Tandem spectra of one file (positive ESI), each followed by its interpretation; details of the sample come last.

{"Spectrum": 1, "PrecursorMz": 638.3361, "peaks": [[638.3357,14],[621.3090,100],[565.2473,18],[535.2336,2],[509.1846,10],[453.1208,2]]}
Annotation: Ion formula probably C33H54NO7P2+. It comes off at 4.9 min.
Chance of each structure for C33H50O7P2 [M+NH4]+: 39% CC(C)(C)c1ccc(OP2OCC3(CO2)COP(=O)(Oc2ccc(C(C)(C)C)cc2C(C)(C)C)OC3)c(C(C)(C)C)c1; 61% none of these
Fragment ions: 509.1846 = C25H35O7P2+; 565.2473 = C29H43O7P2+ (C4H11N lost); 621.3090 = C33H51O7P2+ (NH3 lost); 638.3357 = C33H54NO7P2+ precursor

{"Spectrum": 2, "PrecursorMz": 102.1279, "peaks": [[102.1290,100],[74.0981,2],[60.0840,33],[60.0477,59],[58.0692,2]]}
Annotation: Ion formula probably C6H16N+. It comes off at 5.0 min.

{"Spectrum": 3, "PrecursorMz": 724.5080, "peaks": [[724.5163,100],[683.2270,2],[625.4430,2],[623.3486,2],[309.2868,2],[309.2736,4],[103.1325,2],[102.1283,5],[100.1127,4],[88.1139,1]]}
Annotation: By mass alone: 102.1283 C6H16N+, 100.1127 C6H14N+. It comes off at 5.0 min.

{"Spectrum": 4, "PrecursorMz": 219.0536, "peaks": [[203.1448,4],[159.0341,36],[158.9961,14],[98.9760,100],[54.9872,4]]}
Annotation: Reads as metal adduct ion. It comes off at 5.0 min.

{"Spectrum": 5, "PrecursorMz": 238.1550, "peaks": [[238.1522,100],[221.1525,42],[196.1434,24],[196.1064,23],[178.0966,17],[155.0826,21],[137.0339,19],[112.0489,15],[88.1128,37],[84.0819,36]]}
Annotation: By mass alone: 88.1128 C5H14N+, 84.0819 C5H10N+. Formula candidates: C12H20N3O2+, score 0.25. It comes off at 5.0 min.

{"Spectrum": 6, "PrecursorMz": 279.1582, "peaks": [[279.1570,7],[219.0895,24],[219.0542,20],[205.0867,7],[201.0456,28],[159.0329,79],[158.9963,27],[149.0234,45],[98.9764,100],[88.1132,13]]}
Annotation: Ion formula probably C16H23O4+. May be an in-source fragment. Some main peaks are unassigned, so the spectrum may be mixed. It comes off at 5.0 min.

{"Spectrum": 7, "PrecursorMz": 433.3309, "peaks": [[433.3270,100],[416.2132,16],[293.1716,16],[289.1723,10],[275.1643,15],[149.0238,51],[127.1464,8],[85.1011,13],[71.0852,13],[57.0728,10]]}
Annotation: By mass alone: 85.1011 C6H13+, 71.0852 C5H11+. It comes off at 5.0 min.

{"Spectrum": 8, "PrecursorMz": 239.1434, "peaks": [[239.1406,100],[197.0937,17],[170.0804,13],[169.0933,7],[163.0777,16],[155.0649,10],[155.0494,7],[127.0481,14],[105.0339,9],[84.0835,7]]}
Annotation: No confident match or formula. It comes off at 5.0 min.

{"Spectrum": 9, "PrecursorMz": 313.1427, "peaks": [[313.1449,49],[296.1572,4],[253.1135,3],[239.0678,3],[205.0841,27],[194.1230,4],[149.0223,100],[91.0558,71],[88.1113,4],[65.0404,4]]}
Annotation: Likely Benzyl butyl phthalate, CCCCOC(=O)c1ccccc1C(=O)OCc1ccccc1 or a close isomer (C19H20O4, [M+H]+). Class: Benzene and substituted derivatives. This scan alone may not settle the call. It comes off at 5.0 min.
Chance of each structure for C19H20O4 [M+H]+: 89% Benzyl butyl phthalate, CCCCOC(=O)c1ccccc1C(=O)OCc1ccccc1; 11% none of these
Fragment ions: 149.0223 = C8H5O3+; 313.1449 = C19H21O4+ precursor

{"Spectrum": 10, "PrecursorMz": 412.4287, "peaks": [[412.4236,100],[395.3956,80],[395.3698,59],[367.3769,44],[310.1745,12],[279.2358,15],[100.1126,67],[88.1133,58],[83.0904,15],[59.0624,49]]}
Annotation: By mass alone: 100.1126 C6H14N+, 88.1133 C5H14N+. It comes off at 5.1 min.

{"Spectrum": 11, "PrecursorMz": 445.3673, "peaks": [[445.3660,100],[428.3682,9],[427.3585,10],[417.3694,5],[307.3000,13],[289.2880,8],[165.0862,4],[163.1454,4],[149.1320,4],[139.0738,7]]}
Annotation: Ion formula probably C29H49O3+. It comes off at 5.1 min.
Chance of each structure for C29H48O3 [M+H]+: 7% Cc1c(C)c2c(c(C)c1O)CC(=O)C(C)(CCCC(C)CCCC(C)CCCC(C)C)O2; 6% Cc1c(C)c2c(c(C=O)c1O)CCC(C)(CCCC(C)CCCC(C)CCCC(C)C)O2; 4% Cc1c(C)c2c(c(C)c1O)C(=O)CC(C)(CCCC(C)CCCC(C)CCCC(C)C)O2; 83% none of these
Fragment ions: 149.1320 = C11H17+; 289.2880 = C21H37+; 307.3000 = C21H39O+; 427.3585 = C29H47O2+ (H2O lost); 428.3682 = C29H48O2+•; 445.3660 = C29H49O3+ precursor

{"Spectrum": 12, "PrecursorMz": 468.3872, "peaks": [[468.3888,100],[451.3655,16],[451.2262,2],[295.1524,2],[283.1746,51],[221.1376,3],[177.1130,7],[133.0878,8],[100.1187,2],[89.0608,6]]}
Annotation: [M+NH4]+ of C24H50O7; a weak lead is Hexaethylene glycol monododecyl ether, CCCCCCCCCCCCOCCOCCOCCOCCOCCOCCO or something close to it. Class: Organooxygen compounds. It comes off at 5.1 min.
Chance of each structure for C24H50O7 [M+NH4]+: 27% Hexaethylene glycol monododecyl ether, CCCCCCCCCCCCOCCOCCOCCOCCOCCOCCO; 4% CCCCCCCCCCC(C)OCCOCCOCCOCCOCCOCCO (in silico); 3% CCCCCCCC(CCCC)OCCOCCOCCOCCOCCOCCO; 66% none of these
Fragment ions: 283.1746 = C12H27O7+; 451.3655 = C24H51O7+ (NH3 lost); 468.3888 = C24H54NO7+ precursor

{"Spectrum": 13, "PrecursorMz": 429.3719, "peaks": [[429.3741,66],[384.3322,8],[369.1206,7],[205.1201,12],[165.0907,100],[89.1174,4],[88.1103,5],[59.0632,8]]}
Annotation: Likely formula C29H48O2 ([M+H]+, ion C29H49O2+). Class: Prenol lipids. This scan alone may not settle the call. It comes off at 5.1 min.
Chance of each structure for C29H48O2 [M+H]+: 17% Cc1c(C)c2c(c(C)c1O)CCC(C)(C=CCC(C)CCCC(C)CCCC(C)C)O2; 5% Cc1c(C)c2c(c(C)c1O)CCC(C)(CCCC(C)CCCC(C)CCC1CC1C)O2; 4% C=C(C)C(CCC(C)CCCC(C)C)CCC1(C)CCc2c(C)c(O)c(C)c(C)c2O1; 3% CCCCCCCCCCCCCC=CCC1(C)CCc2c(C)c(O)c(C)c(C)c2O1; 71% none of these
Fragment ions: 165.0907 = C10H13O2+; 429.3741 = C29H49O2+ precursor

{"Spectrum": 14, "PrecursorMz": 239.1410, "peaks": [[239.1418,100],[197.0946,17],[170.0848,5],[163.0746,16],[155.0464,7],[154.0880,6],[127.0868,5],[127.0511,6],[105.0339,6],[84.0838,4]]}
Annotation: Precursor loses C3H6 to 197.0946. It comes off at 5.2 min.

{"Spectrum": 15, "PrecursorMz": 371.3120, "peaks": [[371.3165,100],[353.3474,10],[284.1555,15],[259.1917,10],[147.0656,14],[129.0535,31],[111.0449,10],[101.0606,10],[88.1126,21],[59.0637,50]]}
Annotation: Ion formula probably C22H43O4+. This scan alone may not settle the call. It comes off at 5.2 min.

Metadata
Species: Rattus norvegicus
Method: RP LC-QTOF
Sex: Male
Material: plasma
Strain: high capacity runner (HCR)
Time: 4 week of age
Treatment: untrained control
Data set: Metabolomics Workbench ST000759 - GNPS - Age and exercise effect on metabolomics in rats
